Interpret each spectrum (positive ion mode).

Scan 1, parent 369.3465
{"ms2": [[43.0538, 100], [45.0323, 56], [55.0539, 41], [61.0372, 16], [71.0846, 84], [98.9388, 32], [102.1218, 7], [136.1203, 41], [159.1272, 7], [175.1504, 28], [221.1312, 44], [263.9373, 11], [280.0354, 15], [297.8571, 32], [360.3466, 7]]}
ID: By mass alone: 71.0846 C5H11+, 55.0539 C4H7+, 43.0538 C3H7+. No confident formula. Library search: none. It comes off at 26.2 min. Energy setting: 20.

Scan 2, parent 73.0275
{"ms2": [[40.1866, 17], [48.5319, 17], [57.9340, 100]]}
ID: Best ion formula, uncertain: C3H5O2+. May be an in-source fragment. Much of the strong signal is not assigned to this ion. It comes off at 26.3 min. Energy setting: 20.

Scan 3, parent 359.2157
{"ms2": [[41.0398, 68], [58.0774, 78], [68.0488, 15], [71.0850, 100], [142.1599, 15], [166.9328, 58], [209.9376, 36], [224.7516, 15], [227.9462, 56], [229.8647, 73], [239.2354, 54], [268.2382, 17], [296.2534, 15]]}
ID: By mass alone: 71.0850 C5H11+, 68.0488 C4H6N+. No confident formula. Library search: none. It comes off at 26.4 min. Energy setting: 20.

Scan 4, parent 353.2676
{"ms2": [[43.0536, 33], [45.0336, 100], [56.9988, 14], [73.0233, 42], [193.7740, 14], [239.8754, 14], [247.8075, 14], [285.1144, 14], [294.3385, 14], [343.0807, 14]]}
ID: By mass alone: 45.0336 C2H5O+, 43.0536 C3H7+. No confident formula. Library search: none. It comes off at 26.7 min. Energy setting: 20.

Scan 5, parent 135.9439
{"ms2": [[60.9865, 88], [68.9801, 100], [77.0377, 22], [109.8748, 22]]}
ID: Reads as inorganic or metal-containing ion. (p = 0.65). It comes off at 26.7 min. Energy setting: 20.

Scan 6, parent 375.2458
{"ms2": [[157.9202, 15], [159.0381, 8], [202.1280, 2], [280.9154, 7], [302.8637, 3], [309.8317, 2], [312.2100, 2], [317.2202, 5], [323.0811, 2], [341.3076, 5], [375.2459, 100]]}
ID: Best ion formula, uncertain: C21H36NaO4+. Another ion of the same compound would help confirm this. It comes off at 26.9 min. Energy setting: 20.

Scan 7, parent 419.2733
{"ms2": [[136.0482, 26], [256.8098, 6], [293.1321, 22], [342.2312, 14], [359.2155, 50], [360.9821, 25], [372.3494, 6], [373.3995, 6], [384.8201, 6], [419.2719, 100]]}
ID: Best ion formula, uncertain: C23H40NaO5+. Another ion of the same compound would help confirm this. It comes off at 27.0 min. Energy setting: 20.

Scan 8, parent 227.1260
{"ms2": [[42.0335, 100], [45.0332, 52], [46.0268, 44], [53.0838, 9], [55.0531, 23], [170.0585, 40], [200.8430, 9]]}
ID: By mass alone: 45.0332 C2H5O+, 42.0335 C2H4N+. No confident formula. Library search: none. It comes off at 27.1 min. Energy setting: 20.

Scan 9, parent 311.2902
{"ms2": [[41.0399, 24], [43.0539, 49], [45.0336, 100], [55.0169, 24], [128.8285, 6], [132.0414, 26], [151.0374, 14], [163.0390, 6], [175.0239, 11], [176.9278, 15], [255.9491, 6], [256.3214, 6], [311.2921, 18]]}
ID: By mass alone: 55.0169 C3H3O+, 45.0336 C2H5O+, 43.0539 C3H7+. No confident formula. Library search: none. It comes off at 27.2 min. Energy setting: 20.

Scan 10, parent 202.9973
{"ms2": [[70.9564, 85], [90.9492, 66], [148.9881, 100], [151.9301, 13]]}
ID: Reads as inorganic or metal-containing ion. (p = 0.65). It comes off at 27.2 min. Energy setting: 20.

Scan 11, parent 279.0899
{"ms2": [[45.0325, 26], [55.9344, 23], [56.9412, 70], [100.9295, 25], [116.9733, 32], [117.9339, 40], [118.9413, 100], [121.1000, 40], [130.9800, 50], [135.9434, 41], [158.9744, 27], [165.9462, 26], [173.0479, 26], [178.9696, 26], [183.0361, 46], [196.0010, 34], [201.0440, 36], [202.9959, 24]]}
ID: Neutral losses: C6H6 to 201.0440. By mass alone: 121.1000 C9H13+. No confident formula. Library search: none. It comes off at 27.3 min. Energy setting: 20.

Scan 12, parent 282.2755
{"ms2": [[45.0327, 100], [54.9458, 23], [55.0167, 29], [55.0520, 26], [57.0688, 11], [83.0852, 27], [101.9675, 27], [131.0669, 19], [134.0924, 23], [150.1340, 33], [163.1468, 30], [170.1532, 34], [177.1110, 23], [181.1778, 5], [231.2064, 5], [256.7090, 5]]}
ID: Best ion formula, uncertain: C18H36NO+. A better scan would help confirm this. Much of the strong signal is not assigned to this ion. It comes off at 27.5 min. Energy setting: 20.

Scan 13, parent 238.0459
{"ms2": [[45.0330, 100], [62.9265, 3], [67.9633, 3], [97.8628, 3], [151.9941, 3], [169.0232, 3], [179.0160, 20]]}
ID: By mass alone: 45.0330 C2H5O+. Tentative formulas, best first: C12H7F3NO+, score 0.24. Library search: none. It comes off at 27.5 min. Energy setting: 20.

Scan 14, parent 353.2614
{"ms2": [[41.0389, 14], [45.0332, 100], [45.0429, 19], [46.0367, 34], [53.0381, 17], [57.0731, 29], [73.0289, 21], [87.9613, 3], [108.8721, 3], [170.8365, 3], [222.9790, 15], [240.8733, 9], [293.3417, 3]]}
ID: By mass alone: 53.0381 C4H5+, 45.0332 C2H5O+. No confident formula. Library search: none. It comes off at 27.8 min. Energy setting: 20.

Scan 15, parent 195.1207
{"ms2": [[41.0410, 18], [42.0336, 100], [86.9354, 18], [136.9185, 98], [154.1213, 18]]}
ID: By mass alone: 42.0336 C2H4N+. No confident formula. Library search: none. It comes off at 27.8 min. Energy setting: 20.

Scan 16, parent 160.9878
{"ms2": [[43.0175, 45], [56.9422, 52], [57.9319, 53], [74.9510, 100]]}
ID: Reads as inorganic or metal-containing ion. (p = 0.65). It comes off at 28.0 min. Energy setting: 20.

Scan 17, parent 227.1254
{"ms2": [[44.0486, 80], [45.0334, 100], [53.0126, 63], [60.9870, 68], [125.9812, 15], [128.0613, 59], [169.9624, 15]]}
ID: By mass alone: 53.0126 C2HN2+, 45.0334 C2H5O+. No confident formula. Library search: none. It comes off at 28.1 min. Energy setting: 20.

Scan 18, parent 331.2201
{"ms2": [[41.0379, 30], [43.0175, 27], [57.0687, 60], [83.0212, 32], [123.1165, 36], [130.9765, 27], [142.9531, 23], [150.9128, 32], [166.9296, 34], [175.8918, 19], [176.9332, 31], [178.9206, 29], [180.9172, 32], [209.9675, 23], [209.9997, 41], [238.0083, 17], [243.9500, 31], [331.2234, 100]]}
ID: By mass alone: 43.0175 C2H3O+, 41.0379 C3H5+. No confident formula. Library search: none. It comes off at 28.1 min. Energy setting: 20.

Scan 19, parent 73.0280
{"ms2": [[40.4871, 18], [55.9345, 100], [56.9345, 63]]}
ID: Ion formula C3H5O2+; adduct and structure open. May be an in-source fragment. Much of the strong signal is not assigned to this ion. The spectrum may be mixed. It comes off at 28.5 min. Energy setting: 20.

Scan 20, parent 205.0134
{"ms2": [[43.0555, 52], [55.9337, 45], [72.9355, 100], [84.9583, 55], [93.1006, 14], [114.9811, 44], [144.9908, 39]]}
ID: Reads as inorganic or metal-containing ion. (p = 0.65). It comes off at 28.6 min. Energy setting: 20.

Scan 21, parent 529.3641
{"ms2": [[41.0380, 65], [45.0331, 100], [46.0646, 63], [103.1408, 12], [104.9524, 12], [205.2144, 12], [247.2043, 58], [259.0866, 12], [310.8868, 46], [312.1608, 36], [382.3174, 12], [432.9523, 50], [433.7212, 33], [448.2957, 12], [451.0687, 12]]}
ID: By mass alone: 46.0646 C2H8N+, 45.0331 C2H5O+, 41.0380 C3H5+. No confident formula. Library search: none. It comes off at 29.0 min. Energy setting: 20.

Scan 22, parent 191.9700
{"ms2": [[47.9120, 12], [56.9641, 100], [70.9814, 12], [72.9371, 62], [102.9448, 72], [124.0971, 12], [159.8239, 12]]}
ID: Reads as inorganic or metal-containing ion. (p = 0.65). It comes off at 29.2 min. Energy setting: 20.

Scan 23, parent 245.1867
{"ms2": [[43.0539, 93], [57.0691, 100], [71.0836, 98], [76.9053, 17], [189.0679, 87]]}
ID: By mass alone: 57.0691 C4H9+, 43.0539 C3H7+. No confident formula. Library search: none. The spectrum may be mixed. It comes off at 29.4 min. Energy setting: 20.

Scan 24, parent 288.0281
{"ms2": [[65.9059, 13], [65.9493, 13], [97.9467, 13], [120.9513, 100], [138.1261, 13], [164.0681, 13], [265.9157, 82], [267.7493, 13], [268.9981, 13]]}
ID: Reads as inorganic or metal-containing ion. (p = 0.65). It comes off at 29.5 min. Energy setting: 20.

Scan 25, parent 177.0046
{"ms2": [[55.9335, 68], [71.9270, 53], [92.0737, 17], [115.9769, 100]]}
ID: Reads as inorganic or metal-containing ion. (p = 0.65) The spectrum may be mixed. It comes off at 29.6 min. Energy setting: 20.

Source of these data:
Organism: Homo sapiens
Acquired on: Bruker TIMS tof MS
Run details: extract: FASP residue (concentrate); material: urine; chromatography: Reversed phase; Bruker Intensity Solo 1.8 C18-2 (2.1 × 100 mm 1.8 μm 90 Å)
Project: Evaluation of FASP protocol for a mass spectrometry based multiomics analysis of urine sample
